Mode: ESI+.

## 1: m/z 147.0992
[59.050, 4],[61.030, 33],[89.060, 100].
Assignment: Peaks explained: 89.060 C4H9O2+, 61.030 C2H5O2+. Ion formula probably C7H15O3+. Estimated probability 0.52. tR 14.3 min.

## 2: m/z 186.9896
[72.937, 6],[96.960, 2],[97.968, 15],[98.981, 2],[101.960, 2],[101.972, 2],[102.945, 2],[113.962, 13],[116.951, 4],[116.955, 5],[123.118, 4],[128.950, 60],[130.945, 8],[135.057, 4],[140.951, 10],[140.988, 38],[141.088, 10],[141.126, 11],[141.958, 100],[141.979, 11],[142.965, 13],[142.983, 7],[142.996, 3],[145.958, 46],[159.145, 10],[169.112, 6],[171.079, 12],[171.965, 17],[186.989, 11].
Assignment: Reads as inorganic or metal-containing ion. Estimated probability 0.80. tR 14.3 min.

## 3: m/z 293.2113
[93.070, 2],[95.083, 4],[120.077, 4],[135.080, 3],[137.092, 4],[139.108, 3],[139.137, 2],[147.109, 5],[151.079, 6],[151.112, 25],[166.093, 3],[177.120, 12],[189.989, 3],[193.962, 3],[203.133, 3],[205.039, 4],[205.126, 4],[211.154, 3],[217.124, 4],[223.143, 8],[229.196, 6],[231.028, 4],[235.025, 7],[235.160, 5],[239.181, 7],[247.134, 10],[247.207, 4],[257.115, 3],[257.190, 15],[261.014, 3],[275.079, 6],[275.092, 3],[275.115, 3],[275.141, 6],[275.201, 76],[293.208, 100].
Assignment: Assigned ions: 275.201 C18H27O2+, 257.190 C18H25O+, 247.207 C17H27O+, 239.181 C18H23+, 229.196 C17H25+, 151.112 C10H15O+. Ion C18H29O3+, likely [M+H]+ of C18H28O3; structure open. Estimated probability 0.76. tR 14.3 min.

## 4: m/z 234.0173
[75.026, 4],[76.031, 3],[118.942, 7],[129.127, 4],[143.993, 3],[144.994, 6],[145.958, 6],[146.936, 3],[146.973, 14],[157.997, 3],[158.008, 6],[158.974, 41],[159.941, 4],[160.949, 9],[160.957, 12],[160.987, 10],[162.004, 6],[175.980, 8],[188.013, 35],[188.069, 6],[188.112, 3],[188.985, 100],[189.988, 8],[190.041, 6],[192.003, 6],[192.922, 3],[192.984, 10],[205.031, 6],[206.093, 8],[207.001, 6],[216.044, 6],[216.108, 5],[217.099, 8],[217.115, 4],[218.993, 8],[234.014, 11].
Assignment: Reads as inorganic or metal-containing ion. A better scan would help confirm this. Estimated probability 0.73. tR 14.4 min.

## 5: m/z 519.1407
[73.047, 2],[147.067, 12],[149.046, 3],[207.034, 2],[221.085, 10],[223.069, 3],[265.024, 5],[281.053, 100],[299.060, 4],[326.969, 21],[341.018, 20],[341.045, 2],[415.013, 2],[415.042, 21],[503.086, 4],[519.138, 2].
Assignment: Reads as siloxane background ion. Estimated probability 0.95. tR 14.4 min.

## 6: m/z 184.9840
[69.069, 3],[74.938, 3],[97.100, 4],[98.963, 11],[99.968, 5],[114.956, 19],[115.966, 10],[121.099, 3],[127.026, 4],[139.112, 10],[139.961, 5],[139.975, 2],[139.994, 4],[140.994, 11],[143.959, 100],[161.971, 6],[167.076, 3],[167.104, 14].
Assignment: Reads as inorganic or metal-containing ion. Estimated probability 0.80. tR 14.4 min.

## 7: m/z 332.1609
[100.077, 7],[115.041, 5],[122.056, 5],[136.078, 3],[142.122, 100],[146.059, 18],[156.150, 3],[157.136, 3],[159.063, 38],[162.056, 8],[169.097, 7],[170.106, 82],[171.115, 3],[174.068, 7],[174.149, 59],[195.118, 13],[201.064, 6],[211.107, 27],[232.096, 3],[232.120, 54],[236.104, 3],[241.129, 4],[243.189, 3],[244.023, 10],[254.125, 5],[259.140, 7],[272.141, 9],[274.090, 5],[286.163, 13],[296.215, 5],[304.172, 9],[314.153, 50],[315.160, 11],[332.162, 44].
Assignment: Ion formula probably C17H22N3O4+. A better scan would help confirm this. Estimated probability 0.75. tR 14.4 min.

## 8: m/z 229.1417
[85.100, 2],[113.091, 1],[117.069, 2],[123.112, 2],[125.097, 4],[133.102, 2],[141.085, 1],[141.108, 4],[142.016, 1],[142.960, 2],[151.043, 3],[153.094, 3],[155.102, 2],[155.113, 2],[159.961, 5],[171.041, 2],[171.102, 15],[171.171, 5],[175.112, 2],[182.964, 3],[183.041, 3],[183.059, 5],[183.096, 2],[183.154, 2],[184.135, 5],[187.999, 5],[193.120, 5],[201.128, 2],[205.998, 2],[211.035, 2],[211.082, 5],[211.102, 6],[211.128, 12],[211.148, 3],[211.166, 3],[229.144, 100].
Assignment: Ion formula C12H21O4+; adduct and structure open. A better scan would help confirm this. tR 14.4 min.

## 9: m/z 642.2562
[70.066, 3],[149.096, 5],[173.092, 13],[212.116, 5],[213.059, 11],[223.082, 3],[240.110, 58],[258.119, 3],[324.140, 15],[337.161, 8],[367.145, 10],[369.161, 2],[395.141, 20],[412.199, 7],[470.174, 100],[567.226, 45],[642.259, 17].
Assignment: Main product ions: 567.226 C24H35N6O8S+, 173.092 C7H13N2O3+. Ion C26H40N7O10S+, likely [M+H]+ of C26H39N7O10S; structure open. Likely class: Carboxylic acids and derivatives. Estimated probability 0.80. tR 14.5 min.
Chance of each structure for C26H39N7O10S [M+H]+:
  COc1cc(C)c(S(=O)(=O)NC(N)=NCCCC(NC(=O)N2CCCC2C(=O)NCC(=O)O)C(=O)NCC(=O)O)c(C)c1C (in silico) 0.16
  none of these 0.84

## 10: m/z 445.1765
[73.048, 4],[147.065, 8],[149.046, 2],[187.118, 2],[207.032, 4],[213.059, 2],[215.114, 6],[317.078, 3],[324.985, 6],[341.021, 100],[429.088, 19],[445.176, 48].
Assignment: Reads as siloxane background ion. Estimated probability 0.95. tR 14.5 min.

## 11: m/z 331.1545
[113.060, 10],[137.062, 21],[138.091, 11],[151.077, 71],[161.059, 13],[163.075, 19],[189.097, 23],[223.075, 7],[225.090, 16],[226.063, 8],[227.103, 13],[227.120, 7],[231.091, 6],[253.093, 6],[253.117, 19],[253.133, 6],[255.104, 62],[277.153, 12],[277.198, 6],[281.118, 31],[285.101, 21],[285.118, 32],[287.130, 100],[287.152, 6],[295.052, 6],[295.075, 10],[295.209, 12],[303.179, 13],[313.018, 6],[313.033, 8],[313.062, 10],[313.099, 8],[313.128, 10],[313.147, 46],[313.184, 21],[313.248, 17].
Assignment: Ion C19H23O5+, likely [M+H]+ of C19H22O5; structure open. Estimated probability 0.74. tR 14.6 min.
Chance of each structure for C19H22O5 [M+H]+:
  Tetrahydrosappanone A Trimethyl Ether, COc1ccc2c(c1)OCC(Cc1ccc(OC)c(OC)c1)C2O 0.13
  none of these 0.87

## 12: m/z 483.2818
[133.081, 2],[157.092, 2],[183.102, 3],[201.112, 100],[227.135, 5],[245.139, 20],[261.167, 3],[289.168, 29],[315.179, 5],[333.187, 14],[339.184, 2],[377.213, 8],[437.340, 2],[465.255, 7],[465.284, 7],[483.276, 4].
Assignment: Ion formula probably C22H43O11+. Another ion of the same compound would help confirm this. Estimated probability 0.83. tR 14.6 min.

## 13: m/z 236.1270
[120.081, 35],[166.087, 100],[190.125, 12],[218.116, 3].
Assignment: Ion formula probably C13H18NO3+. Estimated probability 0.81. tR 14.7 min.
Chance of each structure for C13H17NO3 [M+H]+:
  2-(2-methylpropanoylamino)-3-phenylpropanoic acid, CC(C)C(=O)NC(Cc1ccccc1)C(=O)O 0.29
  Phe-C4:0, CCCC(=O)NC(Cc1ccccc1)C(=O)O 0.16
  none of these 0.55

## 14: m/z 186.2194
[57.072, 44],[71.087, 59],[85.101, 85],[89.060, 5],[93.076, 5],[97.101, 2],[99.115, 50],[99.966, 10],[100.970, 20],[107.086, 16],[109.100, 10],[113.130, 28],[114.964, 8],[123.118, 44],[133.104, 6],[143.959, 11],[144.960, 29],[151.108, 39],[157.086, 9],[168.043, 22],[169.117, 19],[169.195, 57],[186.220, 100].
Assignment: Ion formula C12H28N+; adduct and structure open. tR 14.7 min.

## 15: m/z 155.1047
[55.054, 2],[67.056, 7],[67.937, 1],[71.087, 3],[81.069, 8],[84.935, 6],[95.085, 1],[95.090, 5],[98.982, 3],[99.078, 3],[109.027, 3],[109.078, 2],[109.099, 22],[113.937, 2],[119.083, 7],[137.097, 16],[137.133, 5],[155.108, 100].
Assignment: Ion C9H15O2+, likely [M+H]+ of C9H14O2; structure open. tR 14.8 min.

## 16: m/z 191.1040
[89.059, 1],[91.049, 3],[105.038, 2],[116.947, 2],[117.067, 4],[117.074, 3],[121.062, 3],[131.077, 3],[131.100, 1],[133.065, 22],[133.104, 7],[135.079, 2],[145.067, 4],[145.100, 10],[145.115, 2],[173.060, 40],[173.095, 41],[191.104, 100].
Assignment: Ion formula C10H16NaO2+; adduct and structure open. Another ion of the same compound would help confirm this. tR 14.8 min.

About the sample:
Organism or sample type: Aspergillus sydowii
Instrument: TripleTOF 5600
Strain: EXF-12860
Treatment: 5.13 M NaCl
Method: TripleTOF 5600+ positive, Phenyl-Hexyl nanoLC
Material: culture supernatant
Time: 4 days
Dataset: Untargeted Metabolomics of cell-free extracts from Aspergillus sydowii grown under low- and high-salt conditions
Tags: untargeted metabolomics, exometabolome, aspergillus
MassIVE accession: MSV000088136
